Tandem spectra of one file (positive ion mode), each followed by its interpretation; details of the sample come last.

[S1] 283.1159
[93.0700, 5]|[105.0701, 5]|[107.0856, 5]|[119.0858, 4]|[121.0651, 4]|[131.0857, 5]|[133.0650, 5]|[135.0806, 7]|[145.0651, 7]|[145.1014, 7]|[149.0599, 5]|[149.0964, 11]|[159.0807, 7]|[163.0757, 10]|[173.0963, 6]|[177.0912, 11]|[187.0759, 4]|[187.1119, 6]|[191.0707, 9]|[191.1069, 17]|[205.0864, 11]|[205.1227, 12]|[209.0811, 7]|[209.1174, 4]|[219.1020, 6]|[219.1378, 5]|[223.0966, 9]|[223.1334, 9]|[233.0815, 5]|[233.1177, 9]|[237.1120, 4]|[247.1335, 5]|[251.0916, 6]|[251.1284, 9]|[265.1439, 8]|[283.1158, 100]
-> Best ion formula, uncertain: C12H20NaO6+. Another ion of the same compound would help confirm this. Retention 369 s.
Peaks:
  93.0700 = C7H9+
  105.0701 = C8H9+
  107.0856 = C8H11+
  119.0858 = C9H11+
  121.0651 = C8H9O+
  131.0857 = C10H11+
  133.0650 = C9H9O+
  135.0806 = C9H11O+
  145.0651 = C10H9O+
  145.1014 = C11H13+
  149.0599 = C9H9O2+
  149.0964 = C10H13O+
  159.0807 = C11H11O+
  163.0757 = C10H11O2+
  177.0912 = C11H13O2+
  187.0759 = C12H11O2+ (loss of H9NaO4)
  191.0707 = C11H11O3+ (loss of CH9NaO3)
  191.1069 = C12H15O2+ (loss of H5NaO4)
  205.0864 = C12H13O3+ (loss of H7NaO3)
  209.0811 = C11H13O4+ (loss of CH7NaO2)
  209.1174 = C12H17O3+ (loss of H3NaO3)
  223.0966 = C12H15O4+ (loss of H5NaO2)
  283.1158 = C12H20NaO6+ precursor

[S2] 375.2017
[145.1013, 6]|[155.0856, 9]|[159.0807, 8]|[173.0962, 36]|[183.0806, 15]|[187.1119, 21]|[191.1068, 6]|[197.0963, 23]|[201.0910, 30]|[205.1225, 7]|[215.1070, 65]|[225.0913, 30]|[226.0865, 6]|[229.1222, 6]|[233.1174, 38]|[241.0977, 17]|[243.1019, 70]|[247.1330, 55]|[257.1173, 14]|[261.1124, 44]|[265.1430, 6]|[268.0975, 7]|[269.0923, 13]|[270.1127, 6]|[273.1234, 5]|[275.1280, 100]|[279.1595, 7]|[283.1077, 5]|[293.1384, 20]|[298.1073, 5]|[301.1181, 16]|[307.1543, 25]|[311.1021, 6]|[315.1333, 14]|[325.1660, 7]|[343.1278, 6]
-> Likely formula C18H30O8 ([M+H]+, ion C18H31O8+). Retention 378 s.
Peaks:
  145.1013 = C11H13+
  155.0856 = C12H11+
  159.0807 = C11H11O+
  173.0962 = C12H13O+
  183.0806 = C13H11O+
  187.1119 = C13H15O+
  191.1068 = C12H15O2+
  197.0963 = C14H13O+
  201.0910 = C13H13O2+
  205.1225 = C13H17O2+
  229.1222 = C15H17O2+
  243.1019 = C15H15O3+
  247.1330 = C15H19O3+
  257.1173 = C16H17O3+
  261.1124 = C15H17O4+
  265.1430 = C15H21O4+
  275.1280 = C16H19O4+
  279.1595 = C16H23O4+ (loss of C2H8O4)
  293.1384 = C16H21O5+ (loss of C2H10O3)
  307.1543 = C17H23O5+ (loss of CH8O3)
  325.1660 = C17H25O6+ (loss of CH6O2)

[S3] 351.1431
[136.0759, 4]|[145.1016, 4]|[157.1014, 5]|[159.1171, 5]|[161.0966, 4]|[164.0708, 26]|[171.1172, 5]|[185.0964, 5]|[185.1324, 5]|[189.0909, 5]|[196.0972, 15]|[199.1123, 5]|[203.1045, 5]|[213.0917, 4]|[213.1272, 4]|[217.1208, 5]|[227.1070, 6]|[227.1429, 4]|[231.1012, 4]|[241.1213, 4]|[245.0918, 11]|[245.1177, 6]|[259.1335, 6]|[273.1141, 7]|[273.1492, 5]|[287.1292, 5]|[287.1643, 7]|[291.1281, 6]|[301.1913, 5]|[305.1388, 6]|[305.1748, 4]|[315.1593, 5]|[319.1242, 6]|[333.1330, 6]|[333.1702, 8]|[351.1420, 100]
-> Neutral losses: H2O to 333.1330, CH2O2 to 305.1388, C6H10O5 to 189.0909. By mass alone: 171.1172 C13H15+, 159.1171 C12H15+, 157.1014 C12H13+, 145.1016 C11H13+, 136.0759 C8H10NO+. Retention 371 s.

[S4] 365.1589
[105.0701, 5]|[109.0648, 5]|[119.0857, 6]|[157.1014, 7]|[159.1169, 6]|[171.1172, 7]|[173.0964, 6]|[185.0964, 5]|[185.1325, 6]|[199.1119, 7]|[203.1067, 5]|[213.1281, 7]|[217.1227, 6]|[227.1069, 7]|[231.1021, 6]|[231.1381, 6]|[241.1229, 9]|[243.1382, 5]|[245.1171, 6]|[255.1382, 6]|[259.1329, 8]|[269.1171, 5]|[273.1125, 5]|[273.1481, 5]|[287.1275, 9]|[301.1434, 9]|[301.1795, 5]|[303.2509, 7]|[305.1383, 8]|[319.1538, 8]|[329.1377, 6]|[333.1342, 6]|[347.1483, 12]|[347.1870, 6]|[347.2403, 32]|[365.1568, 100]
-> Neutral losses: H2O to 347.1483, CH2O2 to 319.1538, C2H4O2 to 305.1383, CH2O2 + H2O to 301.1434. By mass alone: 171.1172 C13H15+, 159.1169 C12H15+, 157.1014 C12H13+, 119.0857 C9H11+, 109.0648 C7H9O+, 105.0701 C8H9+. Retention 380 s.

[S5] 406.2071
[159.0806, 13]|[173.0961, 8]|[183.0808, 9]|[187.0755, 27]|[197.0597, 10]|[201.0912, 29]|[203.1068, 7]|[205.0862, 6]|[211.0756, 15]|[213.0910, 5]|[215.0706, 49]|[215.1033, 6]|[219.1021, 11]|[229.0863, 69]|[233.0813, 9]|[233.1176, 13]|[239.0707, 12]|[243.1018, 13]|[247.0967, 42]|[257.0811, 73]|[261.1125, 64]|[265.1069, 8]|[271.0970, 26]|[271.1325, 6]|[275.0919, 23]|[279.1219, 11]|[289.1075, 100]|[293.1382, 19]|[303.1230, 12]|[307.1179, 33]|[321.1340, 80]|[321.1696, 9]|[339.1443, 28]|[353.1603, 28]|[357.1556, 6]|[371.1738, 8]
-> Likely formula C18H28O9 ([M+NH4]+, ion C18H32NO9+). Retention 365 s.
Peaks:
  159.0806 = C11H11O+
  173.0961 = C12H13O+
  183.0808 = C13H11O+
  187.0755 = C12H11O2+
  197.0597 = C13H9O2+
  201.0912 = C13H13O2+
  203.1068 = C13H15O2+
  205.0862 = C12H13O3+
  211.0756 = C14H11O2+
  213.0910 = C14H13O2+
  215.0706 = C13H11O3+
  219.1021 = C13H15O3+
  243.1018 = C15H15O3+
  261.1125 = C15H17O4+
  271.1325 = C17H19O3+
  275.0919 = C15H15O5+
  289.1075 = C16H17O5+
  293.1382 = C16H21O5+
  303.1230 = C17H19O5+
  307.1179 = C16H19O6+ (loss of C2H13NO3)
  321.1340 = C17H21O6+ (loss of CH11NO3)
  339.1443 = C17H23O7+ (loss of CH9NO2)
  353.1603 = C18H25O7+ (loss of 2 H2O + NH3)
  357.1556 = C17H25O8+ (loss of CH7NO)

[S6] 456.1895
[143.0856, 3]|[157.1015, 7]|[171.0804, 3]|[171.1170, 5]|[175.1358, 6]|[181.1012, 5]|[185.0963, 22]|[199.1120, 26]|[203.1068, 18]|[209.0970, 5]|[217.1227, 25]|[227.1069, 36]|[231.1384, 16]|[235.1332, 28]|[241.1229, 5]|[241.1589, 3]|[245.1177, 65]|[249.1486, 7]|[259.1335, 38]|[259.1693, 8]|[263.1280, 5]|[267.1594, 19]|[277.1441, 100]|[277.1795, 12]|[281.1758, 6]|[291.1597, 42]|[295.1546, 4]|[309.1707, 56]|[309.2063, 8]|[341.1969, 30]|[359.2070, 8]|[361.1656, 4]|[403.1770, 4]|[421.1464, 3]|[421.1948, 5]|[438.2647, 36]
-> By mass alone: 157.1015 C12H13+. Formula candidates: C20H31N3O7P+ (score 0.33, explains 94%). Retention 382 s.

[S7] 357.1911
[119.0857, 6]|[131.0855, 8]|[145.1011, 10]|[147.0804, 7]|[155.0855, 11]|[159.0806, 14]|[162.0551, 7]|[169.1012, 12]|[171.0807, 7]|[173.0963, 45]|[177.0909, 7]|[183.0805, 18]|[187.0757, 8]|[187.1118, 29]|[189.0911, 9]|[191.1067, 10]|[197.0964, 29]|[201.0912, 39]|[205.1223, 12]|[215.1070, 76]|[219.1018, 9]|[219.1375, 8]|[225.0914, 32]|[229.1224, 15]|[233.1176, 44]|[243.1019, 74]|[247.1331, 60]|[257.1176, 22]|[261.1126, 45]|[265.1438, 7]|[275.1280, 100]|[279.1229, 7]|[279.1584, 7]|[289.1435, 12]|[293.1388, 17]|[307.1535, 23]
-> Likely formula C18H28O7 ([M+H]+, ion C18H29O7+). Retention 378 s.
Peaks:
  119.0857 = C9H11+
  131.0855 = C10H11+
  145.1011 = C11H13+
  147.0804 = C10H11O+
  155.0855 = C12H11+
  159.0806 = C11H11O+
  169.1012 = C13H13+
  171.0807 = C12H11O+
  173.0963 = C12H13O+
  177.0909 = C11H13O2+
  183.0805 = C13H11O+
  187.0757 = C12H11O2+
  187.1118 = C13H15O+
  189.0911 = C12H13O2+
  191.1067 = C12H15O2+
  205.1223 = C13H17O2+
  219.1375 = C14H19O2+
  225.0914 = C15H13O2+
  229.1224 = C15H17O2+
  243.1019 = C15H15O3+
  247.1331 = C15H19O3+
  257.1176 = C16H17O3+
  261.1126 = C15H17O4+ (loss of C3H12O3)
  265.1438 = C15H21O4+ (loss of C3H8O3)
  275.1280 = C16H19O4+ (loss of C2H10O3)
  279.1229 = C15H19O5+ (loss of C3H10O2)
  289.1435 = C17H21O4+ (loss of CH8O3)
  293.1388 = C16H21O5+ (loss of C2H8O2)
  307.1535 = C17H23O5+ (loss of CH6O2)

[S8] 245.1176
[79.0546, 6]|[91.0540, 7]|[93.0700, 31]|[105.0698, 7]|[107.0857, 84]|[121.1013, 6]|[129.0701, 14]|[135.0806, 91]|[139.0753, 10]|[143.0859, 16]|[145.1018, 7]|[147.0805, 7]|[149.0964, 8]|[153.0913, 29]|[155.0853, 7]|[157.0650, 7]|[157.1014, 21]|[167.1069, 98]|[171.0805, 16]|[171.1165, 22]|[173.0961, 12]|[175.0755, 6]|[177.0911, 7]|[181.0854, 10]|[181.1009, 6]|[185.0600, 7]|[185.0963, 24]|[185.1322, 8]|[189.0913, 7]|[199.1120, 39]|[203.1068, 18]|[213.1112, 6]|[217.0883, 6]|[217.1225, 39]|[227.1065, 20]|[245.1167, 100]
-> The ion is C15H17O3+. Retention 380 s.
Peaks:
  79.0546 = C6H7+
  91.0540 = C7H7+
  93.0700 = C7H9+
  105.0698 = C8H9+
  107.0857 = C8H11+
  121.1013 = C9H13+
  129.0701 = C10H9+
  135.0806 = C9H11O+
  139.0753 = C8H11O2+
  143.0859 = C11H11+
  145.1018 = C11H13+
  147.0805 = C10H11O+ (loss of C5H6O2)
  149.0964 = C10H13O+ (loss of C5H4O2)
  153.0913 = C9H13O2+ (loss of C6H4O)
  155.0853 = C12H11+ (loss of C3H6O3)
  157.0650 = C11H9O+ (loss of C4H8O2)
  157.1014 = C12H13+ (loss of C3H4O3)
  171.0805 = C12H11O+ (loss of C3H6O2)
  171.1165 = C13H15+ (loss of C2H2O3)
  173.0961 = C12H13O+ (loss of C3H4O2)
  175.0755 = C11H11O2+ (loss of C4H6O)
  177.0911 = C11H13O2+ (loss of C4H4O)
  181.0854 = C10H13O3+ (loss of C5H4)
  181.1009 = C14H13+ (loss of CH2O2 + H2O)
  185.0600 = C12H9O2+ (loss of C3H8O)
  185.0963 = C13H13O+ (loss of C2H4O2)
  189.0913 = C12H13O2+ (loss of C3H4O)
  199.1120 = C14H15O+ (loss of CH2O2)
  203.1068 = C13H15O2+ (loss of C2H2O)
  217.1225 = C14H17O2+ (loss of CO)
  227.1065 = C15H15O2+ (loss of H2O)
  245.1167 = C15H17O3+ precursor

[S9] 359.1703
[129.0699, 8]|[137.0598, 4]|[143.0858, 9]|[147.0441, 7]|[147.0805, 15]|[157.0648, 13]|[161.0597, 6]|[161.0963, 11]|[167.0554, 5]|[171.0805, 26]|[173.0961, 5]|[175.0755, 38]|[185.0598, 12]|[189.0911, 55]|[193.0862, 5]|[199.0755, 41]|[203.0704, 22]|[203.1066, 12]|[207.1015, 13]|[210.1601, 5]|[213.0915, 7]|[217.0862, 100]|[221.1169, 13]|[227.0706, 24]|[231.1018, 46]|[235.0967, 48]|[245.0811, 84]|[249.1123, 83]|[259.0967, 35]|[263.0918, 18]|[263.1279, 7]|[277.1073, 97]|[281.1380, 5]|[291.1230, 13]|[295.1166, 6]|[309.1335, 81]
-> Likely formula C17H26O8 ([M+H]+, ion C17H27O8+). Retention 366 s.
Peaks:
  129.0699 = C10H9+
  137.0598 = C8H9O2+
  143.0858 = C11H11+
  147.0441 = C9H7O2+
  147.0805 = C10H11O+
  157.0648 = C11H9O+
  161.0597 = C10H9O2+
  161.0963 = C11H13O+
  167.0554 = C5H11O6+
  171.0805 = C12H11O+
  173.0961 = C12H13O+
  175.0755 = C11H11O2+
  185.0598 = C12H9O2+
  189.0911 = C12H13O2+
  193.0862 = C11H13O3+
  207.1015 = C12H15O3+
  213.0915 = C14H13O2+
  221.1169 = C13H17O3+
  227.0706 = C14H11O3+
  231.1018 = C14H15O3+
  245.0811 = C14H13O4+
  249.1123 = C14H17O4+
  259.0967 = C15H15O4+
  263.0918 = C14H15O5+ (loss of C3H12O3)
  263.1279 = C15H19O4+ (loss of C2H8O4)
  277.1073 = C15H17O5+ (loss of C2H10O3)
  281.1380 = C15H21O5+ (loss of C2H6O3)
  291.1230 = C16H19O5+ (loss of CH8O3)
  309.1335 = C16H21O6+ (loss of CH6O2)

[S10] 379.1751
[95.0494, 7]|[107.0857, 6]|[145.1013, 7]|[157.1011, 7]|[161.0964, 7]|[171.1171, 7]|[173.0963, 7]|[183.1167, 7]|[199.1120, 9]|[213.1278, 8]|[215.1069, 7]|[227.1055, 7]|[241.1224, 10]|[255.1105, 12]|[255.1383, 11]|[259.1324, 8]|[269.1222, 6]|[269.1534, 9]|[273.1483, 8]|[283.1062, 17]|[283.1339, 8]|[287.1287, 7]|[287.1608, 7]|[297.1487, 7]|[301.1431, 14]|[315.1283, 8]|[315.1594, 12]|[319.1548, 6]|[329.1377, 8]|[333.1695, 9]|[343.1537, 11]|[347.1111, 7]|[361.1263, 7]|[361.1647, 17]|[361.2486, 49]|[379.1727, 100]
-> Neutral losses: H2O to 361.1647, 2 H2O to 343.1537, CH2O2 to 333.1695, CH2O2 + H2O to 315.1594. By mass alone: 171.1171 C13H15+, 157.1011 C12H13+, 145.1013 C11H13+, 107.0857 C8H11+, 95.0494 C6H7O+. Retention 381 s.

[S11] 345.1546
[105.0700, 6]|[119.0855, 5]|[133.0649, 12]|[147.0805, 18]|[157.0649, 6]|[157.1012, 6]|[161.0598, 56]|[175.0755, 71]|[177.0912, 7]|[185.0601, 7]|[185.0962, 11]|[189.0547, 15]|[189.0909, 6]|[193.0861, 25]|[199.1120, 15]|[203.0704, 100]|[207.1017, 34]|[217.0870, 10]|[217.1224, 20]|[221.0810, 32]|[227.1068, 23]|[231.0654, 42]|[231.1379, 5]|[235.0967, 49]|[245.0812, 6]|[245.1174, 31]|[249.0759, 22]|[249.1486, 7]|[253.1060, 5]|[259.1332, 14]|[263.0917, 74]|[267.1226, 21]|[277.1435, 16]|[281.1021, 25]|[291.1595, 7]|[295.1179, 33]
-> Likely formula C16H24O8 ([M+H]+, ion C16H25O8+). Retention 389 s.
Peaks:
  105.0700 = C8H9+
  119.0855 = C9H11+
  133.0649 = C9H9O+
  147.0805 = C10H11O+
  157.0649 = C11H9O+
  157.1012 = C12H13+
  161.0598 = C10H9O2+
  175.0755 = C11H11O2+
  177.0912 = C11H13O2+
  185.0601 = C12H9O2+
  185.0962 = C13H13O+
  189.0547 = C11H9O3+
  189.0909 = C12H13O2+
  193.0861 = C11H13O3+
  199.1120 = C14H15O+
  207.1017 = C12H15O3+
  217.0870 = C13H13O3+
  217.1224 = C14H17O2+
  227.1068 = C15H15O2+
  231.0654 = C13H11O4+
  231.1379 = C15H19O2+
  235.0967 = C13H15O4+
  245.0812 = C14H13O4+
  245.1174 = C15H17O3+
  249.0759 = C13H13O5+ (loss of C3H12O3)
  249.1486 = C15H21O3+ (loss of CH4O5)
  263.0917 = C14H15O5+ (loss of C2H10O3)
  267.1226 = C14H19O5+ (loss of C2H6O3)
  281.1021 = C14H17O6+ (loss of C2H8O2)
  295.1179 = C15H19O6+ (loss of CH6O2)

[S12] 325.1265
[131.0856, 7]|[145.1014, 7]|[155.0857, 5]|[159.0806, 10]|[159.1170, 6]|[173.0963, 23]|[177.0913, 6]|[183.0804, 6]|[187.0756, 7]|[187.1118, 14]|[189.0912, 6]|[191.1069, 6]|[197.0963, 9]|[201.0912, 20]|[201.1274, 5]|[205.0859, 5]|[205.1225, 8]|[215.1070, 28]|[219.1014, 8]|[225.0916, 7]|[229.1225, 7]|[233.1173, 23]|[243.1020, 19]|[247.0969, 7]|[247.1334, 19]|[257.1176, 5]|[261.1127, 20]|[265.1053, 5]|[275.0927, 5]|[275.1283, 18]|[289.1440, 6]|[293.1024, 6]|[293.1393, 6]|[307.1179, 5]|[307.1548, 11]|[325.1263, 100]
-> Reads as calcium adduct ion (CaC14H25N2O2S+). Retention 349 s.

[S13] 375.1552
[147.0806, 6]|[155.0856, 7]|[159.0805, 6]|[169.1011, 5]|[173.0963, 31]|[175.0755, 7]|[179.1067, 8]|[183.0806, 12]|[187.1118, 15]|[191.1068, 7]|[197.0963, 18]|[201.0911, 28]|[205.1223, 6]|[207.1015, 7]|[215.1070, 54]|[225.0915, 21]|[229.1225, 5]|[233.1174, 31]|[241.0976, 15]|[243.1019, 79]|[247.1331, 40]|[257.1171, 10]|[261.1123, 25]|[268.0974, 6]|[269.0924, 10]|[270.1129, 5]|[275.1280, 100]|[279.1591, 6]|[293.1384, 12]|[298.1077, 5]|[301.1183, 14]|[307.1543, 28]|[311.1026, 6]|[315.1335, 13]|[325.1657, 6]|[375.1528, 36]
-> Best ion formula, uncertain: C19H23N2O6+. Retention 376 s.
Peaks:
  147.0806 = C10H11O+
  155.0856 = C12H11+
  159.0805 = C11H11O+
  169.1011 = C13H13+
  173.0963 = C12H13O+
  175.0755 = C11H11O2+
  179.1067 = C11H15O2+
  183.0806 = C13H11O+
  187.1118 = C13H15O+
  191.1068 = C12H15O2+
  197.0963 = C14H13O+
  201.0911 = C13H13O2+
  205.1223 = C13H17O2+
  207.1015 = C12H15O3+
  215.1070 = C14H15O2+
  225.0915 = C15H13O2+
  229.1225 = C15H17O2+
  233.1174 = C14H17O3+
  241.0976 = C14H13N2O2+
  243.1019 = C15H15O3+
  247.1331 = C15H19O3+
  257.1171 = C16H17O3+
  261.1123 = C15H17O4+
  268.0974 = C16H14NO3+
  269.0924 = C15H13N2O3+
  270.1129 = C16H16NO3+
  275.1280 = C16H19O4+
  279.1591 = C16H23O4+ (loss of C3N2O2)
  293.1384 = C16H21O5+ (loss of C3H2N2O)
  298.1077 = C17H16NO4+ (loss of C2H7NO2)
  301.1183 = C16H17N2O4+ (loss of C3H6O2)
  307.1543 = C17H23O5+ (loss of C2N2O)
  311.1026 = C17H15N2O4+ (loss of C2H8O2)
  315.1335 = C17H19N2O4+ (loss of C2H4O2)
  375.1528 = C19H23N2O6+ precursor

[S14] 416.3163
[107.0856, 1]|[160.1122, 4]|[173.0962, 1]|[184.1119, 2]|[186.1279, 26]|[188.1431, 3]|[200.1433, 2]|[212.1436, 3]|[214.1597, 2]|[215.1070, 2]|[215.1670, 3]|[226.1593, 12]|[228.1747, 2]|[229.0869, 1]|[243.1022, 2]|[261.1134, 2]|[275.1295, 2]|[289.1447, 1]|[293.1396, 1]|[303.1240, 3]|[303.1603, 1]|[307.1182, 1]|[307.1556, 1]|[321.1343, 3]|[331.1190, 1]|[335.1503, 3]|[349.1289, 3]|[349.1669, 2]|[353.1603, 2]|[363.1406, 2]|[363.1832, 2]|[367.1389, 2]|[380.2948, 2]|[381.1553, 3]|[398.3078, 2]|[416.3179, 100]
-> Likely formula C26H41NO3 ([M+H]+, ion C26H42NO3+). Retention 377 s.
Peaks:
  107.0856 = C8H11+
  160.1122 = C11H14N+
  173.0962 = C12H13O+
  184.1119 = C13H14N+
  186.1279 = C13H16N+
  188.1431 = C13H18N+
  200.1433 = C14H18N+
  212.1436 = C15H18N+
  214.1597 = C15H20N+
  215.1070 = C14H15O2+
  215.1670 = C15H21N+•
  226.1593 = C16H20N+
  228.1747 = C16H22N+
  380.2948 = C26H38NO+ (loss of 2 H2O)
  416.3179 = C26H42NO3+ precursor

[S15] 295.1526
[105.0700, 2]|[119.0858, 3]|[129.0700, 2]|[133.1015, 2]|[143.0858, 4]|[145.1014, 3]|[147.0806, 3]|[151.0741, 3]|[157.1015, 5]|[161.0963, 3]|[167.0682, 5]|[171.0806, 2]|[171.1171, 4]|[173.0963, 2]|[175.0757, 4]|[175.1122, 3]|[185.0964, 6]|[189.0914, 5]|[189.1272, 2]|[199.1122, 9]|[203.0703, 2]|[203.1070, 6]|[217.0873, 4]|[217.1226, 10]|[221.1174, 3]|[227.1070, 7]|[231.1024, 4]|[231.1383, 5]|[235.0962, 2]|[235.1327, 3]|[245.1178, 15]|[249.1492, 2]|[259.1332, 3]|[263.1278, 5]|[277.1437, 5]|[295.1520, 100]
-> By mass alone: 171.1171 C13H15+, 157.1015 C12H13+, 145.1014 C11H13+, 143.0858 C11H11+, 133.1015 C10H13+, 129.0700 C10H9+, 119.0858 C9H11+, 105.0700 C8H9+. Retention 372 s.

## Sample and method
Source given for the study: environmental samples
Acquired on: Q Exactive
Run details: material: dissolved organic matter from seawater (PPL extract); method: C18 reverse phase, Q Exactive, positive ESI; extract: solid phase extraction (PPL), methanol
Data set: Lab ETNP 2017 and 2018
Tags: DOM, marine metabolomes
MassIVE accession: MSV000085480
